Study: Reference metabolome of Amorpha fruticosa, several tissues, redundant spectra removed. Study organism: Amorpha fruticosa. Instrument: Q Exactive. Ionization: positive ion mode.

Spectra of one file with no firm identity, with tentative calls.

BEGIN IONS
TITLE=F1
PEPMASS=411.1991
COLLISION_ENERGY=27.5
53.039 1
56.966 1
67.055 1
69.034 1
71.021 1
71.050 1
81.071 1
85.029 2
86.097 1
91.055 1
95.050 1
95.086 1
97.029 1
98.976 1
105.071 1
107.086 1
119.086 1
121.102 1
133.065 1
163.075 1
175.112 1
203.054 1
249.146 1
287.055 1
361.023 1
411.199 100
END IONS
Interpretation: Mass differences fit C6H10O5 to 249.146. Small ions: 119.086 C9H11+, 107.086 C8H11+, 97.029 C5H5O2+. Formula: undetermined. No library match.

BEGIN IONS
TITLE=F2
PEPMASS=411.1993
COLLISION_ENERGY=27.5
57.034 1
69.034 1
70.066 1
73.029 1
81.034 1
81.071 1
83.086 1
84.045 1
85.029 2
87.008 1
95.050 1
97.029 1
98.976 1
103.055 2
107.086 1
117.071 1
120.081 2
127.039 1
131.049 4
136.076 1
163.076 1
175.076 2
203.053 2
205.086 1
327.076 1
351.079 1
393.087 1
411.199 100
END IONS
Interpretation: Small ions: 136.076 C8H10NO+, 127.039 C6H7O3+, 120.081 C8H10N+, 107.086 C8H11+, 103.055 C8H7+, 87.008 C3H3O3+. Formula: undetermined. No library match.

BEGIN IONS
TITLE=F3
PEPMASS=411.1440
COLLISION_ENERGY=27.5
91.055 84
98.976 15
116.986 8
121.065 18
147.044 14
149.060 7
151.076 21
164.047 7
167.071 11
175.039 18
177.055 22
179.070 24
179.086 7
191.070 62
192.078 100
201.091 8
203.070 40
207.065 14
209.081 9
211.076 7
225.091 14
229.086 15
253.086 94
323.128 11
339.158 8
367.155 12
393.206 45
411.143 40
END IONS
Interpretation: C23H23O7+; most likely C23H22O7 as [M+H]+. No structure assigned. Estimated probability 0.80.
Fragment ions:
  411.143 C23H23O7+ precursor
  367.155 C22H23O5+
  323.128 C20H19O4+
  253.086 C16H13O3+
  229.086 C14H13O3+
  225.091 C15H13O2+
  211.076 C14H11O2+
  209.081 C11H13O4+
  207.065 C11H11O4+
  203.070 C12H11O3+
  201.091 C13H13O2+
  192.078 C11H12O3+•
  191.070 C11H11O3+
  179.086 C14H11+
  179.070 C10H11O3+
  177.055 C10H9O3+
  175.039 C10H7O3+
  167.071 C9H11O3+
  151.076 C9H11O2+
  149.060 C9H9O2+
  147.044 C9H7O2+
  121.065 C8H9O+
  91.055 C7H7+

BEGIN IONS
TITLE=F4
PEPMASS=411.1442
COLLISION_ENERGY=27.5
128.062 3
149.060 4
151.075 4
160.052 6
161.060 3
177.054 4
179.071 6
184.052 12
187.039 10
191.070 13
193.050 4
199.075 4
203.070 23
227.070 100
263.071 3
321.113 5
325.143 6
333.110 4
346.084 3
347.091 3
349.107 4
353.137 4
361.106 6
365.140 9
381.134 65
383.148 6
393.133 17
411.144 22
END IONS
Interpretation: Likely Tephrosin, COc1cc2c(cc1OC)C1(O)C(=O)c3ccc4c(c3OC1CO2)C=CC(C)(C)O4 or a close isomer (C23H22O7, [M+H]+). Estimated probability 0.81.
Fragment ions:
  411.144 C23H23O7+ precursor
  393.133 C23H21O6+
  381.134 C22H21O6+
  321.113 C20H17O4+
  227.070 C14H11O3+
  203.070 C12H11O3+
  193.050 C10H9O4+
  191.070 C11H11O3+
  187.039 C11H7O3+
  184.052 C12H8O2+•
  179.071 C10H11O3+
  177.054 C10H9O3+
  149.060 C9H9O2+
Ranked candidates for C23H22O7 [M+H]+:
  Tephrosin, COc1cc2c(cc1OC)C1(O)C(=O)c3ccc4c(c3OC1CO2)C=CC(C)(C)O4 46%
  Amorphispironon E, COC1=CC(=O)C2(C=C1OC)OCC1Oc3c(ccc4c3C=CC(C)(C)O4)C(=O)C12 23%
  Sarcolobine, COc1cc2c(cc1OC)C1(O)C(=O)c3ccc4c(c3OC1CO2)C1C(O4)C1(C)C 9%
  6-Hydroxyrotenone, C=C(C)C1Cc2c(ccc3c2OC2C(O)Oc4cc(OC)c(OC)cc4C2C3=O)O1 4%
  COc1cc2c(cc1OC)C1C(=O)c3ccc4c(c3OC1C(O)O2)C=CC(C)(C)O4 3%
  none of these 15%

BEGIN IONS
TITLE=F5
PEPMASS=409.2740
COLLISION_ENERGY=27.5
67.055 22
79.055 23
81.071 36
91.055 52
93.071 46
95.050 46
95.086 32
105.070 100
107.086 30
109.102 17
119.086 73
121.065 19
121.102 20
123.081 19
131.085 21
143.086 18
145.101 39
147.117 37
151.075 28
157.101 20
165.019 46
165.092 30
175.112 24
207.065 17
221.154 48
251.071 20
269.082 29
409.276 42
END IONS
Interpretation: C27H37O3+; most likely C27H36O3 as [M+H]+. No structure assigned. Estimated probability 0.78.
Fragment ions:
  409.276 C27H37O3+ precursor
  221.154 C14H21O2+
  175.112 C12H15O+
  165.092 C10H13O2+
  157.101 C12H13+
  151.075 C9H11O2+
  147.117 C11H15+
  145.101 C11H13+
  143.086 C11H11+
  131.085 C10H11+
  123.081 C8H11O+
  121.102 C9H13+
  121.065 C8H9O+
  119.086 C9H11+
  109.102 C8H13+
  107.086 C8H11+
  105.070 C8H9+
  95.086 C7H11+
  95.050 C6H7O+
  93.071 C7H9+
  91.055 C7H7+
  81.071 C6H9+
  79.055 C6H7+
  67.055 C5H7+
Ranked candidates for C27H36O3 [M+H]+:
  Apo-10'-violaxanthal, CC(C=CC=O)=CC=CC=C(C)C=CC=C(C)C=CC12OC1(C)CC(O)CC2(C)C 22%
  CC(C=CC=O)=CC=CC=C(C)C=CC=C(C)C1C=C2C(C)(C)CC(O)CC2(C)O1 (in silico) 5%
  CC(=O)CCCC(C)(C)C(=O)C=CC(C)=CC=CC(C)=CC=CC=C(C)C=CC=O 3%
  none of these 70%

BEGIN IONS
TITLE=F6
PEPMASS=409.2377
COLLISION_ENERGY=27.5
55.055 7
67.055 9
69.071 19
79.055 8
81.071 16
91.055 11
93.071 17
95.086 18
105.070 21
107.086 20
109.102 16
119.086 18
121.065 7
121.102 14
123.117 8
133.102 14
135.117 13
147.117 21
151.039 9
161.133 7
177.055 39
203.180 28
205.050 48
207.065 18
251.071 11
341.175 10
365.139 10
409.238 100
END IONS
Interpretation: Best ion formula, uncertain: C26H33O4+. Estimated probability 0.78.
Fragment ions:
  409.238 C26H33O4+ precursor
  341.175 C21H25O4+
  251.071 C16H11O3+
  207.065 C11H11O4+
  205.050 C11H9O4+
  203.180 C15H23+
  177.055 C10H9O3+
  161.133 C12H17+
  151.039 C8H7O3+
  147.117 C11H15+
  135.117 C10H15+
  133.102 C10H13+
  123.117 C9H15+
  121.102 C9H13+
  121.065 C8H9O+
  119.086 C9H11+
  109.102 C8H13+
  107.086 C8H11+
  105.070 C8H9+
  95.086 C7H11+
  93.071 C7H9+
  91.055 C7H7+
  81.071 C6H9+
  79.055 C6H7+
  69.071 C5H9+
  67.055 C5H7+
  55.055 C4H7+

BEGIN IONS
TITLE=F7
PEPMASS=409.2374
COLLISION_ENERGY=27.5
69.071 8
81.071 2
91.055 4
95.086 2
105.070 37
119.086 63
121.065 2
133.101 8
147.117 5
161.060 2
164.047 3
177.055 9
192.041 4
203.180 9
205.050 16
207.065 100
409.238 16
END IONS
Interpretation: Best ion formula, uncertain: C26H33O4+. Estimated probability 0.78.
Fragment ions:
  409.238 C26H33O4+ precursor
  207.065 C11H11O4+
  205.050 C11H9O4+
  203.180 C15H23+
  177.055 C10H9O3+
  147.117 C11H15+
  133.101 C10H13+
  119.086 C9H11+
  105.070 C8H9+
  91.055 C7H7+
  69.071 C5H9+

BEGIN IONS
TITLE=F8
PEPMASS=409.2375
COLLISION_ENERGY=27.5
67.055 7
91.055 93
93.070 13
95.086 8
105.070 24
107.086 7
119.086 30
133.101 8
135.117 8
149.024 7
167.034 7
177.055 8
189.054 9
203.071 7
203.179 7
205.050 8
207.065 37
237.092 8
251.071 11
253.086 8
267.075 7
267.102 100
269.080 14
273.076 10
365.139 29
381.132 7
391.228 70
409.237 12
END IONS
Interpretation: C26H33O4+; most likely C26H32O4 as [M+H]+. No structure assigned. Estimated probability 0.84.
Fragment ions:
  409.237 C26H33O4+ precursor
  391.228 C26H31O3+
  267.102 C17H15O3+
  253.086 C16H13O3+
  251.071 C16H11O3+
  237.092 C16H13O2+
  207.065 C11H11O4+
  205.050 C11H9O4+
  203.179 C15H23+
  203.071 C12H11O3+
  189.054 C11H9O3+
  177.055 C10H9O3+
  167.034 C8H7O4+
  149.024 C8H5O3+
  135.117 C10H15+
  133.101 C10H13+
  119.086 C9H11+
  107.086 C8H11+
  105.070 C8H9+
  95.086 C7H11+
  93.070 C7H9+
  91.055 C7H7+
  67.055 C5H7+
Ranked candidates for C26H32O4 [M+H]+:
  COc1cc(CCc2ccccc2)c(C(=O)O)c(O)c1CC=C(C)CCC=C(C)C 15%
  COc1c(CC=C(C)CCC=C(C)C)c(O)cc(CCc2ccccc2)c1C(=O)O 3%
  none of these 82%
